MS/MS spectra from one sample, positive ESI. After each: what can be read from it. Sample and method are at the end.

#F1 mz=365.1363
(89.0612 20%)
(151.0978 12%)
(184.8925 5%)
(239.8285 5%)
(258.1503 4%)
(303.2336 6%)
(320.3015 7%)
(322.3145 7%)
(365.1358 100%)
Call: Tentative composition C20H22NaO5+. A better scan would help confirm this. RT 7.6 min.

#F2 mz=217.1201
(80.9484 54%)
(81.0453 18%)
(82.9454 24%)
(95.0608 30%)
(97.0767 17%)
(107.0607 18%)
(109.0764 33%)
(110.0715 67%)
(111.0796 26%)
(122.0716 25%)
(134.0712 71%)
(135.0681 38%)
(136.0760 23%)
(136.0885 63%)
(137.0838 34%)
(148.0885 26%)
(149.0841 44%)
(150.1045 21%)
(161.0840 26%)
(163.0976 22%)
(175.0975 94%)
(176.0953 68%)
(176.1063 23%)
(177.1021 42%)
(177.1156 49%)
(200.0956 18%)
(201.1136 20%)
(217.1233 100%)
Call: Small ions: 134.0712 C7H8N3+, 122.0716 C6H8N3+, 110.0715 C5H8N3+, 109.0764 C6H9N2+, 97.0767 C5H9N2+, 95.0608 C5H7N2+, 81.0453 C4H5N2+. Possible markers: 110.0715 (histidine immonium). Formula: undetermined. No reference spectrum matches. RT 7.6 min.

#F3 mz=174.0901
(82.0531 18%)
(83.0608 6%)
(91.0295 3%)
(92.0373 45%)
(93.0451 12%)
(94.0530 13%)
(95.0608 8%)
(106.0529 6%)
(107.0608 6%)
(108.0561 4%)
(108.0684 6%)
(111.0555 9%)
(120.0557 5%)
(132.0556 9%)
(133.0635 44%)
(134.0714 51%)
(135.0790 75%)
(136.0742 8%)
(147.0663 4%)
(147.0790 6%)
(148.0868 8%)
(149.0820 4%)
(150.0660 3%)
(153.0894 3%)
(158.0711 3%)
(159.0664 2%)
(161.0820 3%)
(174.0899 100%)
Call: Small ions: 134.0714 C7H8N3+, 132.0556 C7H6N3+, 120.0557 C6H6N3+, 107.0608 C6H7N2+. Formula: undetermined. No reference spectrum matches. RT 7.6 min.

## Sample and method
Listed for the study as a whole: Homo sapiens, environmental samples
Instrument: Orbitrap (Q-Exactive)
Study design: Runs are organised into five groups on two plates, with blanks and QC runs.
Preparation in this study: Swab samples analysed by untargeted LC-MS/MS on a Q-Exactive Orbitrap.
Material: swab
MassIVE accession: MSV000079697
